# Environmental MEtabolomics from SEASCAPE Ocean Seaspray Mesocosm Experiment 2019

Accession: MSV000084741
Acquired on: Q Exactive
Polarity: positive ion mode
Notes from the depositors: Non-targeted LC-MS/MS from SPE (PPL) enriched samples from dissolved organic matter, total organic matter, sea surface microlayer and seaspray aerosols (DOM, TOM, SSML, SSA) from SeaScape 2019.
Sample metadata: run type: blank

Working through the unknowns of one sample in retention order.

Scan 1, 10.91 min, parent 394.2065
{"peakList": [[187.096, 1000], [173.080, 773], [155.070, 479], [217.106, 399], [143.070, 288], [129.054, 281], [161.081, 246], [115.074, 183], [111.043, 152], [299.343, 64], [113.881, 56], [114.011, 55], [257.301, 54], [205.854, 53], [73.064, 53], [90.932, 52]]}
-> Tentative formulas, best first: C17H32NO9+ (score 0.85, explains 69%). Assuming C17H32NO9+: fragment formulas: 217.106 C10H17O5+, 187.096 C9H15O4+, 173.080 C8H13O4+, 161.081 C7H13O4+, 155.070 C8H11O3+, 143.070 C7H11O3+, 129.054 C6H9O3+, 115.074 C6H11O2+, 111.043 C6H7O2+, 73.064 C4H9O+.

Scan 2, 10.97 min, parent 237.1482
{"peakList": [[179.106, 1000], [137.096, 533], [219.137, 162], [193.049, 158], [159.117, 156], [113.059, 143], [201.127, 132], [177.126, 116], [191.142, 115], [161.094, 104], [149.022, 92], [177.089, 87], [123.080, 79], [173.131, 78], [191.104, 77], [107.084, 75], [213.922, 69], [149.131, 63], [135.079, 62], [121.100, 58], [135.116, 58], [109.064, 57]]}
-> C14H21O3+; most likely C14H20O3 as [M+H]+. No structure assigned. Confidence 0.73.
Assigned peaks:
219.137: C14H19O2+ (H2O lost)
201.127: C14H17O+ (2 H2O lost)
191.142: C13H19O+ (CH2O2 lost)
179.106: C11H15O2+ (C3H6O lost)
173.131: C13H17+ (CH2O2 + H2O lost)
159.117: C12H15+ (C2H6O3 lost)
149.131: C11H17+ (C3H4O3 lost)
137.096: C9H13O+ (C5H8O2 lost)
135.116: C10H15+ (C4H6O3 lost)
135.079: C9H11O+ (C5H10O2 lost)
123.080: C8H11O+ (C6H10O2 lost)
121.100: C9H13+ (C5H8O3 lost)
113.059: C6H9O2+ (C8H12O lost)
109.064: C7H9O+ (C7H12O2 lost)
107.084: C8H11+ (C6H10O3 lost)
Ranked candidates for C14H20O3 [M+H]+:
CC(=O)C=C(C)C12OOC(C=C1C)CC2(C)C (37%)
CC(=O)C=C(C)C12OC1(C)C1OC1CC2(C)C (6%)
other (57%)

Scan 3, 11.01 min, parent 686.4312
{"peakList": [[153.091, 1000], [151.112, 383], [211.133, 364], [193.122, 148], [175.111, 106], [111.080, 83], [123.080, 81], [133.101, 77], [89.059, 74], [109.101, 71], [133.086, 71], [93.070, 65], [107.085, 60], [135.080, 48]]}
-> Tentative formulas, best first: C32H64NO14+ (score 0.61, explains 100%). Top candidate: [M+NH4]+ of C32H60O14. Assuming C32H64NO14+: assigned ions: 211.133 C12H19O3+, 193.122 C12H17O2+, 175.111 C12H15O+, 153.091 C9H13O2+, 151.112 C10H15O+, 135.080 C9H11O+, 133.101 C10H13+, 133.086 C6H13O3+, 123.080 C8H11O+, 111.080 C7H11O+, 109.101 C8H13+, 107.085 C8H11+, 93.070 C7H9+, 89.059 C4H9O2+.

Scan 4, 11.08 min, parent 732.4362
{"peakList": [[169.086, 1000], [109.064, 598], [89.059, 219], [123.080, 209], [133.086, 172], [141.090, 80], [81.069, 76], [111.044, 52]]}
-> Tentative formulas, best first: C33H66NO16+ (score 0.66, explains 90%). Top candidate: [M+NH4]+ of C33H62O16. Assuming C33H66NO16+: peaks explained: 169.086 C9H13O3+, 141.090 C8H13O2+, 133.086 C6H13O3+, 123.080 C8H11O+, 111.044 C6H7O2+, 109.064 C7H9O+, 89.059 C4H9O2+, 81.069 C6H9+.

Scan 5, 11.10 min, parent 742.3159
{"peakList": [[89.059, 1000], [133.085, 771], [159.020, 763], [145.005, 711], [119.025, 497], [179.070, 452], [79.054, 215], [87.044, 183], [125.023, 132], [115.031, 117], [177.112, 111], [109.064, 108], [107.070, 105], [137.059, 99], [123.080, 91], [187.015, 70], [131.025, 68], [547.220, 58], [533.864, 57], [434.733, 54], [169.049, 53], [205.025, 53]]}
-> By mass alone: 133.085 C6H13O3+, 125.023 C6H5O3+, 123.080 C8H11O+, 109.064 C7H9O+, 107.070 C4H11O3+, 89.059 C4H9O2+, 87.044 C4H7O2+, 79.054 C6H7+. Tentative formulas, best first: C28H58NO17P2+ (score 0.09, explains 95%).

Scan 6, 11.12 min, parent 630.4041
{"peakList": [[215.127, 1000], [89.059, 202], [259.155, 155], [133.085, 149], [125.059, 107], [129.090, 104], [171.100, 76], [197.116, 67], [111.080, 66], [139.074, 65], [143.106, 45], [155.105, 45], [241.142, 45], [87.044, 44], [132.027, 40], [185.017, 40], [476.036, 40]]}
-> C29H60NO13+; most likely C29H56O13 as [M+NH4]+. No structure assigned. A better scan would help confirm this. Confidence 0.88.
Assigned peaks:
259.155: C16H21NO2+•
241.142: C13H21O4+
215.127: C11H19O4+
197.116: C11H17O3+
171.100: C9H15O3+
143.106: C8H15O2+
139.074: C8H11O2+
133.085: C6H13O3+
129.090: C7H13O2+
125.059: C7H9O2+
111.080: C7H11O+
89.059: C4H9O2+
87.044: C4H7O2+

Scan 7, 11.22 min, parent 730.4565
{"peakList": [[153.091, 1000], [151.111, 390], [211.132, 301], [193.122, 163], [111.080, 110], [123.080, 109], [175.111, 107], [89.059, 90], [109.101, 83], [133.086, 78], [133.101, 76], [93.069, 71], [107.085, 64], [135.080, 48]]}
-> Tentative formulas, best first: C34H68NO15+ (score 0.71, explains 98%). Top candidate: [M+NH4]+ of C34H64O15. Assuming C34H68NO15+: assigned ions: 211.132 C12H19O3+, 193.122 C12H17O2+, 175.111 C12H15O+, 153.091 C9H13O2+, 151.111 C10H15O+, 135.080 C9H11O+, 133.101 C10H13+, 133.086 C6H13O3+, 123.080 C8H11O+, 111.080 C7H11O+, 109.101 C8H13+, 107.085 C8H11+, 93.069 C7H9+, 89.059 C4H9O2+.

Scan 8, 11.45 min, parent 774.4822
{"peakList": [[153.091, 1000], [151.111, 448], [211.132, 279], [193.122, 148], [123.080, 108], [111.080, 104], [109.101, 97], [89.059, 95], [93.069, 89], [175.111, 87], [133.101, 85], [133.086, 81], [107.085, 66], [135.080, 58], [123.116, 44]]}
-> By mass alone: 153.091 C9H13O2+, 151.111 C10H15O+, 135.080 C9H11O+, 133.101 C10H13+, 133.086 C6H13O3+, 123.080 C8H11O+, 111.080 C7H11O+, 109.101 C8H13+, 107.085 C8H11+, 93.069 C7H9+, 89.059 C4H9O2+.

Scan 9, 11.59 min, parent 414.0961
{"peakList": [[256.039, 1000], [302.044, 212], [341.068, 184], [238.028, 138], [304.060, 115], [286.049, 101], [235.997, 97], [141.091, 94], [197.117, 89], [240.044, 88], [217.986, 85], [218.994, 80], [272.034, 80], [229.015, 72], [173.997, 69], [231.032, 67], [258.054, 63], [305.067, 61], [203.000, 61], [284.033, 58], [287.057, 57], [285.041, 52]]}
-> Likely iron adduct ion: FeC17H26O8+. Confidence 0.75.

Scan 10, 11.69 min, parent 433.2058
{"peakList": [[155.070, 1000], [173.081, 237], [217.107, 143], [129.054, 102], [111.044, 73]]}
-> Tentatively 1,4,7,14,17,20-hexaoxacyclohexacosane-8,13,21,26-tetrone, O=C1CCCCC(=O)OCCOCCOC(=O)CCCCC(=O)OCCOCCO1 or a related isomer (C20H32O10, [M+H]+). Likely class: Carboxylic acids and derivatives. Confidence 0.52.
Assigned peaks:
217.107: C10H17O5+
173.081: C8H13O4+
155.070: C8H11O3+
129.054: C6H9O3+
111.044: C6H7O2+
Ranked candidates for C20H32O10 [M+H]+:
1,4,7,14,17,20-hexaoxacyclohexacosane-8,13,21,26-tetrone, O=C1CCCCC(=O)OCCOCCOC(=O)CCCCC(=O)OCCOCCO1 (45%)
other (55%)

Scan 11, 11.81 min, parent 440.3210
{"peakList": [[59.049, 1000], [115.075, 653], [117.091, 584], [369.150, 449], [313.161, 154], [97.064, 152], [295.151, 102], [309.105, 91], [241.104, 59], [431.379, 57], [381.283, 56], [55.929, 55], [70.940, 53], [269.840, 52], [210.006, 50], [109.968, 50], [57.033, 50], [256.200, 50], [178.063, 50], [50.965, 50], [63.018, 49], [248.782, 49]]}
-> C21H46NO8+; most likely C21H42O8 as [M+NH4]+. No structure assigned. Likely class: Organooxygen compounds. A better scan would help confirm this. Confidence 0.93.
Assigned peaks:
381.283: C19H41O7+ (C2H5NO lost)
117.091: C6H13O2+
115.075: C6H11O2+
97.064: C6H9O+
59.049: C3H7O+
57.033: C3H5O+
Ranked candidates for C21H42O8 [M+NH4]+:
CC(O)COC(C)COC(C)COC(C)COC(C)COC(C)COCC1CO1 (in silico) (9%)
CC(=O)COC(C)COC(C)COC(C)COC(C)COC(C)COC(C)CO (in silico) (3%)
other (88%)

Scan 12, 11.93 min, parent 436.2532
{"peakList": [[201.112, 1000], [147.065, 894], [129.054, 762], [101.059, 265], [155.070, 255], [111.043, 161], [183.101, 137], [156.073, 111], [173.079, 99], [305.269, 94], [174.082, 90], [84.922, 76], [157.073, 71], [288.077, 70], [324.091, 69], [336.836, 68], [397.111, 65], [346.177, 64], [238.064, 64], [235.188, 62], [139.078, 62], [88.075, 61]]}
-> Tentatively (AA-BD)2 linear, O=C(O)CCCCC(=O)OCCCCOC(=O)CCCCC(=O)OCCCCO or a related isomer (C20H34O9, [M+NH4]+). This ion alone may not settle the call. Confidence 0.53.
Assigned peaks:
201.112: C10H17O4+
183.101: C10H15O3+
173.079: C8H13O4+
155.070: C8H11O3+
147.065: C6H11O4+
129.054: C6H9O3+
111.043: C6H7O2+
101.059: C5H9O2+

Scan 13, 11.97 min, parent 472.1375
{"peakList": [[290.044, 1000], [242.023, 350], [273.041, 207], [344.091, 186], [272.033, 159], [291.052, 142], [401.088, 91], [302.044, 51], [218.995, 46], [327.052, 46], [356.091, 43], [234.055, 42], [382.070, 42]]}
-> Tentative formulas, best first: C19H26N3O9S+ (score 0.12, explains 97%).

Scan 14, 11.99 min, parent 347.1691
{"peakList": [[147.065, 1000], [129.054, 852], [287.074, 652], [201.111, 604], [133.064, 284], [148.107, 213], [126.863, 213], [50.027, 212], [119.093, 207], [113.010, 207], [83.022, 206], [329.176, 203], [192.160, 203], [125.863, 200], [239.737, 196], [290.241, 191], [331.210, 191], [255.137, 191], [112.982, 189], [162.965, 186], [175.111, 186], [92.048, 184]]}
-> Ion formula probably C16H27O8+. This ion alone may not settle the call.

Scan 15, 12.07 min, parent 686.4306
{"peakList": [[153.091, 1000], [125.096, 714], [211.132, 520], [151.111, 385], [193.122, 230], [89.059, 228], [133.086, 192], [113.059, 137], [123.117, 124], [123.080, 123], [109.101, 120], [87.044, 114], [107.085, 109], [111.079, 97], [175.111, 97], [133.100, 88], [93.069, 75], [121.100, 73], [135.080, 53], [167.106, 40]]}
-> Tentative formulas, best first: C32H64NO14+ (score 0.84, explains 87%). Top candidate: [M+NH4]+ of C32H60O14. Assuming C32H64NO14+: peaks explained: 211.132 C12H19O3+, 193.122 C12H17O2+, 175.111 C12H15O+, 167.106 C10H15O2+, 153.091 C9H13O2+, 151.111 C10H15O+, 135.080 C9H11O+, 133.086 C6H13O3+, 125.096 C8H13O+, 123.117 C9H15+, 123.080 C8H11O+, 121.100 C9H13+, 113.059 C6H9O2+, 111.079 C7H11O+, 109.101 C8H13+, 107.085 C8H11+, 93.069 C7H9+, 89.059 C4H9O2+, 87.044 C4H7O2+.
